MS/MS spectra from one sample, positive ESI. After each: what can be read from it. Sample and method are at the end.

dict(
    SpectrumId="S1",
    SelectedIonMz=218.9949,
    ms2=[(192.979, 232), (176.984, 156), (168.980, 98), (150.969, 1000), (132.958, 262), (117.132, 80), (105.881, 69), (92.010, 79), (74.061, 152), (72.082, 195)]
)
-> Likely inorganic or metal-containing ion. Estimated probability 0.80. Eluted at 3.0 min.

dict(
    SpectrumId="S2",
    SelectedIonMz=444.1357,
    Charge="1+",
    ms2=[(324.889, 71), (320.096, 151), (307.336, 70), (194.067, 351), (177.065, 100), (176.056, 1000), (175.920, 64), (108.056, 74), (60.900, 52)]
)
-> By mass alone: 108.056 C5H6N3+. Ranked ion formulas (unconfirmed): C16H22N5O10+ (score 0.38, explains 72%). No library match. Eluted at 3.5 min.

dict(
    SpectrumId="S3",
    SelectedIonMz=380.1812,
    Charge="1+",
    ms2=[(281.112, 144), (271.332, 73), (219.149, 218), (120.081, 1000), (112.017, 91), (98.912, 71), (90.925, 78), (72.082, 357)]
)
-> [M+H]+ of C18H25N3O6; a weak lead is Val-Phe-Asp, CC(C)C(N)C(=O)NC(Cc1ccccc1)C(=O)NC(CC(=O)O)C(=O)O or something close to it. Likely class: Polypeptides. Estimated probability 0.60. Eluted at 6.2 min.
Annotated peaks: 72.082 = C4H10N+; 120.081 = C8H10N+; 219.149 = C13H19N2O+
Candidates for C18H25N3O6 [M+H]+, with the chance of each: Val-Phe-Asp, CC(C)C(N)C(=O)NC(Cc1ccccc1)C(=O)NC(CC(=O)O)C(=O)O (60%); something else (40%)

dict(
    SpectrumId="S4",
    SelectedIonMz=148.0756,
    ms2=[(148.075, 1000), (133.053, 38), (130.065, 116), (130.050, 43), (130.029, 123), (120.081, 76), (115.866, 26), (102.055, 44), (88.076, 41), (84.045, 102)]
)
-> Likely formula C9H9NO ([M+H]+, ion C9H10NO+). Estimated probability 0.98. Eluted at 6.7 min.
Annotated peaks: 84.045 = C4H6NO+ (loss of C5H4); 120.081 = C8H10N+ (loss of CO); 130.065 = C9H8N+ (loss of H2O); 133.053 = C8H7NO+•; 148.075 = C9H10NO+ precursor
Candidates for C9H9NO [M+H]+, with the chance of each: 3-methyl-2-oxindole, CC1C(O)=Nc2ccccc21 (8%); Indole-3-carbinol, OCc1c[nH]c2ccccc12 (5%); something else (87%)

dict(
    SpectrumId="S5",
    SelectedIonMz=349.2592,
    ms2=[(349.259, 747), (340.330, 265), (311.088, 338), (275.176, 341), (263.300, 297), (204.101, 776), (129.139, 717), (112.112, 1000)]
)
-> Likely formula C19H32N4O2 ([M+H]+, ion C19H33N4O2+). A better scan would help confirm this. Estimated probability 0.92. Eluted at 7.6 min.
Annotated peaks: 112.112 = C7H14N+; 129.139 = C7H17N2+; 204.101 = C10H12N4O+•; 275.176 = C16H23N2O2+ (loss of C3H10N2); 349.259 = C19H33N4O2+ precursor
Candidates for C19H32N4O2 [M+H]+, with the chance of each: NCCCNCCCCNCCCNC(=O)C=Cc1ccc(O)cc1 (in silico) (17%); NCCCNCCCCNCCCNC(=O)C=Cc1cccc(O)c1 (12%); something else (71%)

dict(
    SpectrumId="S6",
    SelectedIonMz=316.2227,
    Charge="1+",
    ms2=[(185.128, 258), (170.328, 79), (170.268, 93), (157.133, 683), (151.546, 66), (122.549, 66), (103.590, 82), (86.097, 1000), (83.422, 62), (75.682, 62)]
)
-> Likely formula C15H29N3O4 ([M+H]+, ion C15H30N3O4+). Estimated probability 0.99. Eluted at 9.3 min.
Annotated peaks: 86.097 = C5H12N+; 157.133 = C8H17N2O+; 185.128 = C9H17N2O2+
Candidates for C15H29N3O4 [M+H]+, with the chance of each: Ala-Ile-Ile, CCC(C)C(NC(=O)C(NC(=O)C(C)N)C(C)CC)C(=O)O (8%); Ala-Ile-Leu, CCC(C)C(NC(=O)C(C)N)C(=O)NC(CC(C)C)C(=O)O (6%); Ala-Leu-Ile, CCC(C)C(NC(=O)C(CC(C)C)NC(=O)C(C)N)C(=O)O (5%); Ala-Leu-Leu, CC(C)CC(NC(=O)C(CC(C)C)NC(=O)C(C)N)C(=O)O (3%); something else (78%)

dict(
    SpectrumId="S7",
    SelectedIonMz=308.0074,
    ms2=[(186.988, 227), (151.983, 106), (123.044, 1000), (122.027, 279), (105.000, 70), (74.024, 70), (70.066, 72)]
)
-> By mass alone: 123.044 C7H7O2+, 74.024 C2H4NO2+. Ranked ion formulas (unconfirmed): C9H12NO7P2+ (score 0.10, explains 66%). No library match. Eluted at 9.9 min.

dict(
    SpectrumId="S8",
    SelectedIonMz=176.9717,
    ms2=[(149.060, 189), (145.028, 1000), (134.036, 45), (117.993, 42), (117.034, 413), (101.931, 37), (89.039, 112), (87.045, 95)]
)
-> No formula scored well. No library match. Eluted at 11.2 min.

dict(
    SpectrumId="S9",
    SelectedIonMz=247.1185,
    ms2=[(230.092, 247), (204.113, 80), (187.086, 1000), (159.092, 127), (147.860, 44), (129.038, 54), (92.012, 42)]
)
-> Mass differences fit NH3 to 230.092. By mass alone: 159.092 C10H11N2+. No formula scored well. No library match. Eluted at 11.4 min.

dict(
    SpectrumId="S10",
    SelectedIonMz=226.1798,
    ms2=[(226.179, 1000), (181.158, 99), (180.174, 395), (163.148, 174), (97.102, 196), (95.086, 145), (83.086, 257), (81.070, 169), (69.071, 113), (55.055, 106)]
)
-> Mass differences fit CH2O2 to 180.174. By mass alone: 163.148 C12H19+, 97.102 C7H13+, 95.086 C7H11+, 83.086 C6H11+, 81.070 C6H9+. No formula scored well. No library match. Eluted at 19.6 min.

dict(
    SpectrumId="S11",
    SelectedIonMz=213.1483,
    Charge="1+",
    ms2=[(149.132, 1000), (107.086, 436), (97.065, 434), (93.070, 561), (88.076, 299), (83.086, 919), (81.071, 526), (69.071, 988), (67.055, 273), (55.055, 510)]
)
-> Likely Dodecanedioic acid, O=C(O)CCCCCCCCCCC(=O)O or a close isomer (C12H22O4, [M+H-H2O]+). Estimated probability 0.72. Eluted at 20.7 min.
Annotated peaks: 55.055 = C4H7+; 67.055 = C5H7+; 69.071 = C5H9+; 81.071 = C6H9+; 83.086 = C6H11+; 93.070 = C7H9+; 97.065 = C6H9O+; 107.086 = C8H11+; 149.132 = C11H17+ (loss of CH2O2 + H2O)
Candidates for C12H22O4 [M+H-H2O]+, with the chance of each: Dodecanedioic acid, O=C(O)CCCCCCCCCCC(=O)O (72%); something else (28%)

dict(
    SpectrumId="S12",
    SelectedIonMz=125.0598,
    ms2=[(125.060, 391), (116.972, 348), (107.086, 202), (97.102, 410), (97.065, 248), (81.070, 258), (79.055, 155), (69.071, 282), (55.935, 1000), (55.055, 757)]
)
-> Ion formula probably C7H9O2+. Eluted at 21.7 min.

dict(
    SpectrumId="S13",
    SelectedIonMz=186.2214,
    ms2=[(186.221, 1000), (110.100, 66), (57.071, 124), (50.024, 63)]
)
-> The ion is C12H28N+. Eluted at 22.7 min.

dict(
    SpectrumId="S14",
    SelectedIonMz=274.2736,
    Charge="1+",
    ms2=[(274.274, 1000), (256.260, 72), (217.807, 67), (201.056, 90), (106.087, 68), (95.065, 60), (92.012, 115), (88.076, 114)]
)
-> Ion formula probably C16H36NO2+. Eluted at 24.6 min.

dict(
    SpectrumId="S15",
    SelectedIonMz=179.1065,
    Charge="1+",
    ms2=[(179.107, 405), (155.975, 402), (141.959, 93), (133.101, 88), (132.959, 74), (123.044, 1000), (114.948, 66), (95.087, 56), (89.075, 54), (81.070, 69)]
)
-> The ion is C11H15O2+. A better scan would help confirm this. Estimated probability 0.97. Eluted at 31.6 min.
Annotated peaks: 81.070 = C6H9+ (loss of C5H6O2); 95.087 = C7H11+ (loss of C4H4O2); 123.044 = C7H7O2+ (loss of C4H8); 133.101 = C10H13+ (loss of CH2O2); 179.107 = C11H15O2+ precursor

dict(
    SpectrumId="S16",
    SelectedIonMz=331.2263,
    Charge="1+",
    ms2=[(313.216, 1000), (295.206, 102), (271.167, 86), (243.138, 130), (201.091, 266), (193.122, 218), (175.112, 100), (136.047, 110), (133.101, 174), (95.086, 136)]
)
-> The ion is C21H31O3+. Estimated probability 1.00. Eluted at 32.6 min.
Annotated peaks: 95.086 = C7H11+; 133.101 = C10H13+; 175.112 = C12H15O+; 193.122 = C12H17O2+; 201.091 = C13H13O2+; 243.138 = C16H19O2+ (loss of C5H12O); 295.206 = C21H27O+ (loss of 2 H2O)

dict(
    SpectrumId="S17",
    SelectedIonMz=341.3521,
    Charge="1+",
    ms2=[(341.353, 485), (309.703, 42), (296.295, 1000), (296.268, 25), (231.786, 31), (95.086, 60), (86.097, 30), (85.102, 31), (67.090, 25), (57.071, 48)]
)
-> The ion is C21H45N2O+. Eluted at 33.9 min.

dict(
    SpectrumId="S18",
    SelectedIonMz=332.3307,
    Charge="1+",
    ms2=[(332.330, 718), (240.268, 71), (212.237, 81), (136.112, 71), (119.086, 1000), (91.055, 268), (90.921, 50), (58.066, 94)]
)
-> Ion formula probably C23H42N+. Estimated probability 0.79. Eluted at 34.9 min.
Annotated peaks: 58.066 = C3H8N+; 91.055 = C7H7+; 119.086 = C9H11+; 136.112 = C9H14N+; 332.330 = C23H42N+ precursor
Candidates for C23H42N [M]+, with the chance of each: dodecyl-[(4-ethylphenyl)methyl]-dimethylazanium, CCCCCCCCCCCC[N+](C)(C)Cc1ccc(CC)cc1 (27%); Benzyl-dimethyl-tetradecylammonium, CCCCCCCCCCCCCC[N+](C)(C)Cc1ccccc1 (8%); dodecyl-dimethyl-(1-phenylpropan-2-yl)azanium, CCCCCCCCCCCC[N+](C)(C)C(C)Cc1ccccc1 (6%); something else (59%)

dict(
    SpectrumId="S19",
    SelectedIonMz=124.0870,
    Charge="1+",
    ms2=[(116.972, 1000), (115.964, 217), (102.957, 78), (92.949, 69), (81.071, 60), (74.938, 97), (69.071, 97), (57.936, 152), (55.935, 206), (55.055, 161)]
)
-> Likely inorganic or metal-containing ion. Estimated probability 0.80. Eluted at 36.7 min.

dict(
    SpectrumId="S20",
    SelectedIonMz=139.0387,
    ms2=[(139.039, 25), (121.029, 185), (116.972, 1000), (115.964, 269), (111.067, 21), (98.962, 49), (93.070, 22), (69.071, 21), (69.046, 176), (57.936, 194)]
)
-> Ion formula probably C7H7O3+. Much of the strong signal is not assigned to this ion. Eluted at 38.5 min.

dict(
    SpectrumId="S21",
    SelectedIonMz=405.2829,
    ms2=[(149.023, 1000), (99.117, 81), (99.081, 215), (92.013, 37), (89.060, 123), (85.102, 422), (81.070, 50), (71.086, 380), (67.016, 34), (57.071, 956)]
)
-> By mass alone: 99.117 C7H15+, 99.081 C6H11O+, 89.060 C4H9O2+, 85.102 C6H13+. No formula scored well. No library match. Eluted at 42.2 min.

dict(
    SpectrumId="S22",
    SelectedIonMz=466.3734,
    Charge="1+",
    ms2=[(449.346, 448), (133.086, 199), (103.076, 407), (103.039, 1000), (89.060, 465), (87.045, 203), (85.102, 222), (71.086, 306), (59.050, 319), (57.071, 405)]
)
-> Ion formula probably C24H52NO7+. Estimated probability 0.56. Eluted at 42.3 min.
Annotated peaks: 57.071 = C4H9+; 59.050 = C3H7O+; 71.086 = C5H11+; 85.102 = C6H13+; 87.045 = C4H7O2+; 103.039 = C4H7O3+; 103.076 = C5H11O2+

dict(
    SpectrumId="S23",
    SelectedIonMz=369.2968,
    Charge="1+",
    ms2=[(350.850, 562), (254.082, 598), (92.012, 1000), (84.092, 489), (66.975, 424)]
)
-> Ion formula probably C20H42NaO4+. Another ion of the same compound would help confirm this. Much of the strong signal is not assigned to this ion. Eluted at 43.1 min.

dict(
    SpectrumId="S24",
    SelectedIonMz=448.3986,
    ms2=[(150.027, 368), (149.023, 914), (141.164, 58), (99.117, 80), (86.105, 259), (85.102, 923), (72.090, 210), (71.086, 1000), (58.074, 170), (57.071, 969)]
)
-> Ion formula probably C25H54NO5+. Another ion of the same compound would help confirm this. Estimated probability 0.85. Eluted at 45.7 min.
Annotated peaks: 57.071 = C4H9+; 71.086 = C5H11+; 85.102 = C6H13+; 99.117 = C7H15+; 141.164 = C10H21+

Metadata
Instrument: Q Exactive
Study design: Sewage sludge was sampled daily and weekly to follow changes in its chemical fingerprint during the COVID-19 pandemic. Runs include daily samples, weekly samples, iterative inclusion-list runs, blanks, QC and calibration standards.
Material: sewage sludge
Method: iterative inclusion list acquisition
Title: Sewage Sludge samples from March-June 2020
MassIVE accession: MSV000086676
